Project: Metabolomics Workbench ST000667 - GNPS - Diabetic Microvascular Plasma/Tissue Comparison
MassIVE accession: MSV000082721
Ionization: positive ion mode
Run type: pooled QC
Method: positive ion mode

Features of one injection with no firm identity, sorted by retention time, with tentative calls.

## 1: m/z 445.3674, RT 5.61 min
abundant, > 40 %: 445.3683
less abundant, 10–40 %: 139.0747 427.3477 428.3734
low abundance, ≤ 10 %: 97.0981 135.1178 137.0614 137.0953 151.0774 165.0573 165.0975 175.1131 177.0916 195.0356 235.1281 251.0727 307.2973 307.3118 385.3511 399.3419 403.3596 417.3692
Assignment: Ion formula probably C29H49O3+. A better scan would help confirm this.

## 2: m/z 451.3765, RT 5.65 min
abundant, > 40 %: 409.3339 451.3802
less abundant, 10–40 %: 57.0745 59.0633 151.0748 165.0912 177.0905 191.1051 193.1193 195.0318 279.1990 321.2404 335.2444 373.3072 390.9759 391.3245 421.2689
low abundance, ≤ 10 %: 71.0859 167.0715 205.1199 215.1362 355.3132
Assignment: Ion formula probably C28H51O4+.

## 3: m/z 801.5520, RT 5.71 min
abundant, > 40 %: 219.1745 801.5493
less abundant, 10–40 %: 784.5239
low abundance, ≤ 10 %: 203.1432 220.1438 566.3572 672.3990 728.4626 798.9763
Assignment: Tentatively Irganox 3114, CC(C)(C)c1cc(Cn2c(=O)n(Cc3cc(C(C)(C)C)c(O)c(C(C)(C)C)c3)c(=O)n(Cc3cc(C(C)(C)C)c(O)c(C(C)(C)C)c3)c2=O)cc(C(C)(C)C)c1O (C48H69N3O6, [M+NH4]+). Class: Benzene and substituted derivatives.
Possible structures for C48H69N3O6 [M+NH4]+ (probability): Irganox 3114, CC(C)(C)c1cc(Cn2c(=O)n(Cc3cc(C(C)(C)C)c(O)c(C(C)(C)C)c3)c(=O)n(Cc3cc(C(C)(C)C)c(O)c(C(C)(C)C)c3)c2=O)cc(C(C)(C)C)c1O: 66%; other: 34%
Fragment ions: 801.5493: C48H73N4O6+ precursor; 784.5239: C48H70N3O6+ (NH3 lost); 728.4626: C44H62N3O6+ (C4H11N lost); 220.1438: C12H18N3O+; 219.1745: C15H23O+; 203.1432: C14H19O+

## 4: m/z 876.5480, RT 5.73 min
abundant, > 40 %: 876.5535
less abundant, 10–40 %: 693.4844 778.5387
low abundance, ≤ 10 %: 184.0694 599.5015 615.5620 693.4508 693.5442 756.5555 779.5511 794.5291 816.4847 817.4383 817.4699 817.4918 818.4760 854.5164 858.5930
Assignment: Ion formula probably C50H80NNaO8P+. A better scan would help confirm this.

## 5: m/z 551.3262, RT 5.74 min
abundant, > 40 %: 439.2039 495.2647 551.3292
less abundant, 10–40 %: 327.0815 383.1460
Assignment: Tentatively bis(2,4-ditert-butylphenyl) phenyl phosphate, CC(C)(C)c1ccc(OP(=O)(Oc2ccccc2)Oc2ccc(C(C)(C)C)cc2C(C)(C)C)c(C(C)(C)C)c1 (C34H47O4P, [M+H]+). Class: Organic phosphoric acids and derivatives.
Possible structures for C34H47O4P [M+H]+ (probability): bis(2,4-ditert-butylphenyl) phenyl phosphate, CC(C)(C)c1ccc(OP(=O)(Oc2ccccc2)Oc2ccc(C(C)(C)C)cc2C(C)(C)C)c(C(C)(C)C)c1: 55%; other: 45%
Fragment ions: 551.3292: C34H48O4P+ precursor; 495.2647: C30H40O4P+ (C4H8 lost); 439.2039: C26H32O4P+ (C8H16 lost)

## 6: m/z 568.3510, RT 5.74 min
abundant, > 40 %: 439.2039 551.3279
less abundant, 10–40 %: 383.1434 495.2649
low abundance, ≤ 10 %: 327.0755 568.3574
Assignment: Likely formula C34H47O4P ([M+NH4]+, ion C34H51NO4P+).
Possible structures for C34H47O4P [M+NH4]+ (probability): bis(2,4-ditert-butylphenyl) phenyl phosphate, CC(C)(C)c1ccc(OP(=O)(Oc2ccccc2)Oc2ccc(C(C)(C)C)cc2C(C)(C)C)c(C(C)(C)C)c1: 22%; CC(C)(C)c1ccc(OP(=O)(Oc2ccc(C(C)(C)C)cc2)Oc2ccc(C(C)(C)C)cc2C(C)(C)C)cc1 (in silico): 12%; other: 66%
Fragment ions: 568.3574: C34H51NO4P+ precursor; 551.3279: C34H48O4P+ (NH3 lost); 495.2649: C30H40O4P+ (C4H11N lost); 439.2039: C26H32O4P+ (C8H19N lost); 383.1434: C22H24O4P+ (C12H27N lost)

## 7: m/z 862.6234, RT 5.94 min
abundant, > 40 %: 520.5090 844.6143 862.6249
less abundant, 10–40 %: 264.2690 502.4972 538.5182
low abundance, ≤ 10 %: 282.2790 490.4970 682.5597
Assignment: Tentatively the lipid Hex2Cer 34:1;O2 (C46H87NO13, [M+H]+).
Fragment ions: 862.6249: C46H88NO13+ precursor; 844.6143: C46H86NO12+ (H2O lost); 682.5597: C40H76NO7+ (C6H12O6 lost); 538.5182: C34H68NO3+; 520.5090: C34H66NO2+; 502.4972: C34H64NO+; 264.2690: C18H34N+

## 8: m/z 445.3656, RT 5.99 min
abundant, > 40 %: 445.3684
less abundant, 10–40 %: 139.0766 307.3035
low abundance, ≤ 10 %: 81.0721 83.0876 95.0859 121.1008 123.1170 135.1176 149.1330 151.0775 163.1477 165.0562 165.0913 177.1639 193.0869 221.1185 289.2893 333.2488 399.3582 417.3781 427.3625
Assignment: The ion is C29H49O3+.
Possible structures for C29H48O3 [M+H]+ (probability): CC(=CCC1=C(C)C(=O)C2(C)OC2(C)C1=O)CCCC(C)CCCC(C)CCCC(C)C: 8%; Cc1c(C)c2c(c(C=O)c1O)CCC(C)(CCCC(C)CCCC(C)CCCC(C)C)O2: 4%; other: 88%
Fragment ions: 445.3684: C29H49O3+ precursor; 289.2893: C21H37+ (C8H12O3 lost); 221.1185: C13H17O3+; 193.0869: C11H13O3+; 177.1639: C13H21+; 165.0913: C10H13O2+; 165.0562: C9H9O3+; 163.1477: C12H19+; 149.1330: C11H17+; 139.0766: C8H11O2+; 135.1176: C10H15+; 123.1170: C9H15+; 121.1008: C9H13+; 95.0859: C7H11+

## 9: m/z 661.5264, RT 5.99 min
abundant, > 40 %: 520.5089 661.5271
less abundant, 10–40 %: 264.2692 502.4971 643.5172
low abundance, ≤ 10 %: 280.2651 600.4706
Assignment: Likely the lipid PE-Cer 34:1;O2 (C36H73N2O6P, [M+H]+).
Fragment ions: 661.5271: C36H74N2O6P+ precursor; 643.5172: C36H72N2O5P+ (H2O lost); 520.5089: C34H66NO2+ (C2H8NO4P lost); 502.4971: C34H64NO+ (C2H10NO5P lost); 280.2651: C18H34NO+; 264.2692: C18H34N+

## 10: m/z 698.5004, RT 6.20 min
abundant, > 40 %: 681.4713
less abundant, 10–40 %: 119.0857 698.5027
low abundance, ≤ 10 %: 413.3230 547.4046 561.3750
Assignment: Ion formula probably C42H68NO7+.
Possible structures for C42H64O7 [M+NH4]+ (probability): CCCCCCCCCCCCCCCCCC(=O)OCC(O)C1OC(c2ccc(C)c(C)c2)OC2COC(c3ccc(C)c(C)c3)OC21: 14%; other: 86%
Fragment ions: 698.5027: C42H68NO7+ precursor; 681.4713: C42H65O7+ (NH3 lost); 119.0857: C9H11+

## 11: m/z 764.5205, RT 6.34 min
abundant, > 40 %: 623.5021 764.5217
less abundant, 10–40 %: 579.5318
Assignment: The ion is C43H75NO8P+.

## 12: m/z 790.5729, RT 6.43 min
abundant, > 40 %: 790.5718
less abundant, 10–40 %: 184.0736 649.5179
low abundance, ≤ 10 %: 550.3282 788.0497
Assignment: Likely the lipid PC O-38:7 (C46H80NO7P, [M+H]+).
Fragment ions: 790.5718: C46H81NO7P+ precursor; 550.3282: C30H49NO6P+; 184.0736: C5H15NO4P+

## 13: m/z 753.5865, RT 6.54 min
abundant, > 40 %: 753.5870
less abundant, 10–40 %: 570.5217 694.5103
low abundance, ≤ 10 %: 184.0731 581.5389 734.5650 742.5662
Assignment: The ion is C41H83N2NaO6P+. A better scan would help confirm this.

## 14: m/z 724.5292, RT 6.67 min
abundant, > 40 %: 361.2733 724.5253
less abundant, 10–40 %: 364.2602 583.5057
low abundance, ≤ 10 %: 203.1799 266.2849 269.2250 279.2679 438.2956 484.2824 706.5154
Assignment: Tentatively the lipid PE O-36:5 (C41H74NO7P, [M+H]+).
Fragment ions: 724.5253: C41H75NO7P+ precursor; 484.2824: C25H43NO6P+; 364.2602: C18H39NO4P+; 361.2733: C23H37O3+; 279.2679: C19H35O+; 269.2250: C20H29+; 266.2849: C18H36N+

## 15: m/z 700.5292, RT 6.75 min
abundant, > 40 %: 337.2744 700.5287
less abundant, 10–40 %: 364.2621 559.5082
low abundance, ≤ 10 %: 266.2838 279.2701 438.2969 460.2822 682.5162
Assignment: Tentatively the lipid PE O-34:3 (C39H74NO7P, [M+H]+).
Fragment ions: 700.5287: C39H75NO7P+ precursor; 559.5082: C37H67O3+ (C2H8NO4P lost); 460.2822: C23H43NO6P+; 337.2744: C21H37O3+; 279.2701: C19H35O+
